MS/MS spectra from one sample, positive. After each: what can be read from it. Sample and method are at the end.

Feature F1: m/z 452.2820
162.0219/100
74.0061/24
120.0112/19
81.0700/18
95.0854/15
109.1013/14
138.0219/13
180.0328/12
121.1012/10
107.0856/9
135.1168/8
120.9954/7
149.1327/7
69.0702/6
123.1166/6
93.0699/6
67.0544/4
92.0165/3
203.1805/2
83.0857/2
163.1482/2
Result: [M+H]+ of C25H41NO4S; best candidate, uncertain: CC(=O)NC(CS(=O)CC=C(C)CCC=C(C)CCC=C(C)CCC=C(C)C)C(=O)O. Elutes at 6.6 min.
Assigned peaks: m/z 180.0328 C5H10NO4S+; m/z 162.0219 C5H8NO3S+; m/z 149.1327 C11H17+; m/z 138.0219 C3H8NO3S+; m/z 135.1168 C10H15+; m/z 123.1166 C9H15+; m/z 121.1012 C9H13+; m/z 120.9954 C3H5O3S+; m/z 120.0112 C3H6NO2S+; m/z 109.1013 C8H13+; m/z 107.0856 C8H11+; m/z 95.0854 C7H11+; m/z 93.0699 C7H9+; m/z 81.0700 C6H9+; m/z 74.0061 C2H4NS+; m/z 69.0702 C5H9+; m/z 67.0544 C5H7+
Possible structures for C25H41NO4S [M+H]+ (probability): CC(=O)NC(CS(=O)CC=C(C)CCC=C(C)CCC=C(C)CCC=C(C)C)C(=O)O, p=0.53; other, p=0.47

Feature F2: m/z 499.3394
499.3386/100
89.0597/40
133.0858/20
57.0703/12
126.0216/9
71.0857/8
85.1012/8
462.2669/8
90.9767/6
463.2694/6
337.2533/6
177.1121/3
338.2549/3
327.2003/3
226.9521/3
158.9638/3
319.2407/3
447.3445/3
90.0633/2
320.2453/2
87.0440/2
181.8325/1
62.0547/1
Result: Low-mass fragments fit 133.0858 C6H13O3+, 89.0597 C4H9O2+, 85.1012 C6H13+, 71.0857 C5H11+, 57.0703 C4H9+. Elutes at 6.7 min.

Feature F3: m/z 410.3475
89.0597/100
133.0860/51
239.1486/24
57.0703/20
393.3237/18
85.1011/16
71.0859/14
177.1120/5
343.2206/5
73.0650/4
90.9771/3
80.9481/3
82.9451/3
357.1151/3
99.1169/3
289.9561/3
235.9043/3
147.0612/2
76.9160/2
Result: [M+NH4]+ of C21H44O6; a weak lead is 2-[2-[2-[2-(2-undecoxyethoxy)ethoxy]ethoxy]ethoxy]ethanol, CCCCCCCCCCCOCCOCCOCCOCCOCCO or something close to it. Likely class: Organooxygen compounds. Elutes at 6.7 min.
Assigned peaks: m/z 239.1486 C10H23O6+; m/z 85.1011 C6H13+; m/z 73.0650 C4H9O+; m/z 71.0859 C5H11+; m/z 57.0703 C4H9+
Possible structures for C21H44O6 [M+NH4]+ (probability): 2-[2-[2-[2-(2-undecoxyethoxy)ethoxy]ethoxy]ethoxy]ethanol, CCCCCCCCCCCOCCOCCOCCOCCOCCO, p=0.57; CC(C)CCCCCCCCOCCOCCOCCOCCOCCO, p=0.06; CCCCCCCC(C)CCOCCOCCOCCOCCOCCO, p=0.05; CCC(C)CCCCCCCOCCOCCOCCOCCOCCO, p=0.05; other, p=0.27

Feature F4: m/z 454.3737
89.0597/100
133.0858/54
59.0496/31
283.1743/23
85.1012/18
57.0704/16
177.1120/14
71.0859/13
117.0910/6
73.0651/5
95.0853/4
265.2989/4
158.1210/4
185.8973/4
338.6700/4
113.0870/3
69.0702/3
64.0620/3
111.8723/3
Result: [M+NH4]+ of C23H48O7; a weak lead is CCCCCCCCCCCOCCOCCOCCOCCOCCOCCO or something close to it. Elutes at 6.7 min.
Assigned peaks: m/z 283.1743 C12H27O7+; m/z 177.1120 C8H17O4+; m/z 133.0858 C6H13O3+; m/z 117.0910 C6H13O2+; m/z 95.0853 C7H11+; m/z 89.0597 C4H9O2+; m/z 85.1012 C6H13+; m/z 73.0651 C4H9O+; m/z 71.0859 C5H11+; m/z 59.0496 C3H7O+; m/z 57.0704 C4H9+
Possible structures for C23H48O7 [M+NH4]+ (probability): CCCCCCCCCCCOCCOCCOCCOCCOCCOCCO, p=0.65; other, p=0.35

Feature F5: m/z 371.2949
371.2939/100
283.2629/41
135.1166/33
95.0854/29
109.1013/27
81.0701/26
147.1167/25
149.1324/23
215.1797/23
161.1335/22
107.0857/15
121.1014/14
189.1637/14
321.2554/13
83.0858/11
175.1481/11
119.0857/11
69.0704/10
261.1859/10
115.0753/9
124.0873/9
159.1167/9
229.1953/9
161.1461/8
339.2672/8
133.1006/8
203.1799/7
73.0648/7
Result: [M+H-2H2O]+ of C25H42O4; probably Methyl Deoxycholate, COC(=O)CCC(C)C1CCC2C3CCC4CC(O)CCC4(C)C3CC(O)C12C or a near isomer. Likely class: Steroids and steroid derivatives. Elutes at 6.7 min.
Assigned peaks: m/z 371.2939 C25H39O2+ precursor; m/z 339.2672 C24H35O+ (loss of CH4O); m/z 283.2629 C18H35O2+ (loss of C7H4); m/z 261.1859 C17H25O2+; m/z 229.1953 C17H25+; m/z 215.1797 C16H23+; m/z 203.1799 C15H23+; m/z 189.1637 C14H21+; m/z 175.1481 C13H19+; m/z 159.1167 C12H15+; m/z 149.1324 C11H17+; m/z 147.1167 C11H15+; m/z 135.1166 C10H15+; m/z 133.1006 C10H13+; m/z 121.1014 C9H13+; m/z 119.0857 C9H11+; m/z 115.0753 C6H11O2+; m/z 109.1013 C8H13+; m/z 107.0857 C8H11+; m/z 95.0854 C7H11+; m/z 83.0858 C6H11+; m/z 81.0701 C6H9+; m/z 73.0648 C4H9O+; m/z 69.0704 C5H9+
Possible structures (probability): Methyl Deoxycholate, COC(=O)CCC(C)C1CCC2C3CCC4CC(O)CCC4(C)C3CC(O)C12C as [M+H-2H2O]+, p=0.46; COC(=O)CCC(C)C1CCC2C3C(O)CC4CC(O)CCC4(C)C3CCC12C as [M+H-2H2O]+, p=0.06; COC(=O)CCC(C)C1CCC2C3CCC4C=CCCC4(C)C3CC(O)C12C as [M+H-H2O]+, p=0.05; COC(=O)CCC(C)C1CCC2C3CCC4CC(O)CCC4(C)C3C(O)CC12C as [M+H-2H2O]+, p=0.05; CC(CCC(=O)O)C1(C)CCC2C3C(O)CC4CC(O)CCC4(C)C3CCC21C as [M+H-2H2O]+, p=0.03; other, p=0.35

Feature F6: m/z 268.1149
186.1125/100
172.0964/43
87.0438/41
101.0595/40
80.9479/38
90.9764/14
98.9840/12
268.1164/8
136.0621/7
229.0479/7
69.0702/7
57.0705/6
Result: Candidate ion formulas, none certain: C11H19NNaO5+, score 0.12. Low-mass fragments fit 87.0438 C4H7O2+, 69.0702 C5H9+, 57.0705 C4H9+. Elutes at 6.7 min.

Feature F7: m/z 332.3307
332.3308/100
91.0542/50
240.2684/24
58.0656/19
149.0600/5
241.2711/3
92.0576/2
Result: [M]+ of C23H42N; probably Benzyl-dimethyl-tetradecylammonium, CCCCCCCCCCCCCC[N+](C)(C)Cc1ccccc1 or a near isomer. Elutes at 6.7 min.
Assigned peaks: m/z 332.3308 C23H42N+ precursor; m/z 240.2684 C16H34N+ (loss of C7H8); m/z 91.0542 C7H7+; m/z 58.0656 C3H8N+
Possible structures for C23H42N [M]+ (probability): Benzyl-dimethyl-tetradecylammonium, CCCCCCCCCCCCCC[N+](C)(C)Cc1ccccc1, p=0.78; other, p=0.22

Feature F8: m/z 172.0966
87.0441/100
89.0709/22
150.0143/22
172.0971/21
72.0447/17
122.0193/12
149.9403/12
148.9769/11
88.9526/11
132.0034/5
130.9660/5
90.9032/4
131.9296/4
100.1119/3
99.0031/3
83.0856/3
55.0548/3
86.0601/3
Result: Best ion formula, uncertain: C8H14NO3+. Elutes at 6.7 min.
Assigned peaks: m/z 172.0971 C8H14NO3+ precursor; m/z 87.0441 C4H7O2+ (loss of C4H7NO); m/z 72.0447 C3H6NO+

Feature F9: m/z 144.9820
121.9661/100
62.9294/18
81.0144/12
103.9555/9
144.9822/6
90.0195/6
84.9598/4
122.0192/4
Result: Reads as inorganic or metal-containing ion. Elutes at 6.7 min.

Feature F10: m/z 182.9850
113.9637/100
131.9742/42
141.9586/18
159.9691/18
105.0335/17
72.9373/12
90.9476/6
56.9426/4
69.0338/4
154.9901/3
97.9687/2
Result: Reads as inorganic or metal-containing ion. Elutes at 6.7 min.

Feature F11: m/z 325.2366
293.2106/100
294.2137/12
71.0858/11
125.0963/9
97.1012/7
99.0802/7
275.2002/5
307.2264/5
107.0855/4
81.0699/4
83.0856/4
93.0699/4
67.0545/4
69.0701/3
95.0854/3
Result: A weak lead: FA 18:3;O2 methyl ester, C19H32O4, [M+H]+. Elutes at 6.7 min.
Assigned peaks: m/z 307.2264 C19H31O3+ (loss of H2O); m/z 293.2106 C18H29O3+ (loss of CH4O); m/z 275.2002 C18H27O2+ (loss of CH6O2); m/z 125.0963 C8H13O+; m/z 107.0855 C8H11+; m/z 99.0802 C6H11O+; m/z 97.1012 C7H13+; m/z 81.0699 C6H9+; m/z 71.0858 C5H11+

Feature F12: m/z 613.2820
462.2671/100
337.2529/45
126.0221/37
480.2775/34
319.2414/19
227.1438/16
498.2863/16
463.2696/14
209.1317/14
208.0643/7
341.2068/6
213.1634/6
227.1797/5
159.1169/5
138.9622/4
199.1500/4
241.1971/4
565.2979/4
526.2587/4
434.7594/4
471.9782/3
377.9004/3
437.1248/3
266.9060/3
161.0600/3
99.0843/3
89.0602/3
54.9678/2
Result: Ion formula C26H49N2O10S2+; adduct and structure open. Elutes at 6.8 min.

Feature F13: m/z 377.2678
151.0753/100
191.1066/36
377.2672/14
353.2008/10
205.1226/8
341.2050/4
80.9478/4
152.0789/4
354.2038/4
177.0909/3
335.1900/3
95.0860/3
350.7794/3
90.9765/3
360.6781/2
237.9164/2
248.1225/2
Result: [M+H]+ of C23H36O4; best candidate, uncertain: 9'-Carboxy-gamma-chromanol, Cc1c(O)cc2c(c1C)OC(C)(CCCC(C)CCCC(C)C(=O)O)CC2. Likely class: Benzopyrans. This scan alone may not settle the call. Elutes at 6.8 min.
Assigned peaks: m/z 377.2672 C23H37O4+ precursor; m/z 205.1226 C13H17O2+; m/z 191.1066 C12H15O2+; m/z 151.0753 C9H11O2+
Possible structures for C23H36O4 [M+H]+ (probability): 9'-Carboxy-gamma-chromanol, Cc1c(O)cc2c(c1C)OC(C)(CCCC(C)CCCC(C)C(=O)O)CC2, p=0.64; other, p=0.36

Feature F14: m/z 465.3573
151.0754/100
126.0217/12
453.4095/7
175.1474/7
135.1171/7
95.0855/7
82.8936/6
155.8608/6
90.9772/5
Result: Best ion formula, uncertain: C28H49O5+. Elutes at 6.8 min.
Assigned peaks: m/z 175.1474 C13H19+; m/z 151.0754 C9H11O2+; m/z 135.1171 C10H15+; m/z 95.0855 C7H11+
Possible structures for C28H48O5 [M+H]+ (probability): CCC(=O)C(C)CC(C)CC(C)CCCCC(O)C(CC(C)C)C(O)c1cc(O)cc(O)c1, p=0.11; CCC(=O)C(C)CC(C)CC(C)CCC(O)CC(O)C(Cc1cc(O)cc(O)c1)CC(C)C, p=0.04; other, p=0.85

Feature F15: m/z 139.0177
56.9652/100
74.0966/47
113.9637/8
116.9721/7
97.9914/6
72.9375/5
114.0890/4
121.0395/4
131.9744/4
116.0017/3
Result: Reads as inorganic or metal-containing ion. Elutes at 6.8 min.

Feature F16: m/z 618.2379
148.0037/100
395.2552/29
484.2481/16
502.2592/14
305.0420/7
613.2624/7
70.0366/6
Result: [M+Na]+ of C26H45NO10S2; a weak lead is 3-Sulfocholyltaurine, CC(CCC(=O)NCCS(=O)(=O)O)C1CCC2C3C(O)CC4CC(OS(=O)(=O)O)CCC4(C)C3CC(O)C12C or something close to it. Likely class: Steroids and steroid derivatives. Elutes at 6.8 min.
Possible structures for C26H45NO10S2 [M+Na]+ (probability): 3-Sulfocholyltaurine, CC(CCC(=O)NCCS(=O)(=O)O)C1CCC2C3C(O)CC4CC(OS(=O)(=O)O)CCC4(C)C3CC(O)C12C, p=0.13; CC(CCC(=O)NCCS(=O)(=O)O)C1CCC2C3C(OS(=O)(=O)O)CC4CC(O)CCC4(C)C3CC(O)C12C, p=0.09; CC(CCC(=O)NCCS(=O)(=O)O)C1CCC2C3C(OS(=O)(=O)O)C(O)C4CC(O)CCC4(C)C3CCC12C, p=0.07; other, p=0.71

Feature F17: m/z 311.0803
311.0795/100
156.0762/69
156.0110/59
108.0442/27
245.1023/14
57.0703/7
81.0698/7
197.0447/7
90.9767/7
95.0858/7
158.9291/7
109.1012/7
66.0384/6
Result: [M+H]+ of C12H14N4O4S; best candidate, uncertain: Sulfadimethoxine, COc1cc(NS(=O)(=O)c2ccc(N)cc2)nc(OC)n1. Likely class: Benzene and substituted derivatives. Elutes at 6.8 min.
Assigned peaks: m/z 311.0795 C12H15N4O4S+ precursor; m/z 245.1023 C12H13N4O2+ (loss of H2O2S); m/z 156.0762 C6H10N3O2+; m/z 156.0110 C6H6NO2S+; m/z 109.1012 C8H13+; m/z 108.0442 C6H6NO+; m/z 95.0858 C7H11+; m/z 81.0698 C6H9+; m/z 57.0703 C4H9+
Possible structures for C12H14N4O4S [M+H]+ (probability): Sulfadimethoxine, COc1cc(NS(=O)(=O)c2ccc(N)cc2)nc(OC)n1, p=0.52; sulphamoprine, COc1cc(OC)nc(NS(=O)(=O)c2ccc(N)cc2)n1, p=0.15; Sulfadoxine, COc1ncnc(NS(=O)(=O)c2ccc(N)cc2)c1OC, p=0.08; other, p=0.25

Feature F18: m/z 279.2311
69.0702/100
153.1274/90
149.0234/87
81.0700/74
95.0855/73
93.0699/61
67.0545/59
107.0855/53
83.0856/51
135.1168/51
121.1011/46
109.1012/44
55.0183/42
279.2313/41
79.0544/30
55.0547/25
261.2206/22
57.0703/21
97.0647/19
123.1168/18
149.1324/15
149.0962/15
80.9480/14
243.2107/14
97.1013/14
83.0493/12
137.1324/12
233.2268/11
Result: A weak lead: FA 18:2;O, C18H32O3, [M+H-H2O]+. Elutes at 6.8 min.
Assigned peaks: m/z 279.2313 C18H31O2+ precursor; m/z 261.2206 C18H29O+ (loss of H2O); m/z 243.2107 C18H27+ (loss of 2 H2O); m/z 233.2268 C17H29+ (loss of CH2O2); m/z 153.1274 C10H17O+; m/z 149.1324 C11H17+; m/z 149.0962 C10H13O+; m/z 137.1324 C10H17+; m/z 135.1168 C10H15+; m/z 123.1168 C9H15+; m/z 121.1011 C9H13+; m/z 109.1012 C8H13+; m/z 107.0855 C8H11+; m/z 97.1013 C7H13+; m/z 97.0647 C6H9O+; m/z 95.0855 C7H11+; m/z 93.0699 C7H9+; m/z 83.0856 C6H11+; m/z 83.0493 C5H7O+; m/z 81.0700 C6H9+; m/z 79.0544 C6H7+; m/z 69.0702 C5H9+; m/z 67.0545 C5H7+; m/z 57.0703 C4H9+; m/z 55.0547 C4H7+; m/z 55.0183 C3H3O+

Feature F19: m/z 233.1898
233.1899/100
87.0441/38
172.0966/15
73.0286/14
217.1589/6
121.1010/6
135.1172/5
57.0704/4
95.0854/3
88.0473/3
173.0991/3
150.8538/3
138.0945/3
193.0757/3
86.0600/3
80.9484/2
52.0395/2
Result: Ion formula C16H25O+; adduct and structure open. This scan alone may not settle the call. Elutes at 6.8 min.

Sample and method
Sample origin: Mus musculus
Mass spectrometer: Q Exactive
Study design: Fecal metabolomics of mice on different diets (high-fat, low-fat, normal chow) comparing wild type with Fpr1 knockout mice, plus ob/ob mice. The study asks how Fpr1 loss and diet shape the gut metabolome in type 2 diabetes models.
Preparation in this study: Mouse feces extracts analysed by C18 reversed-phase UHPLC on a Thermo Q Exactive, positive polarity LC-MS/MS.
This injection: medium: high-fat diet; material: feces
Title: SEED - Fpr1
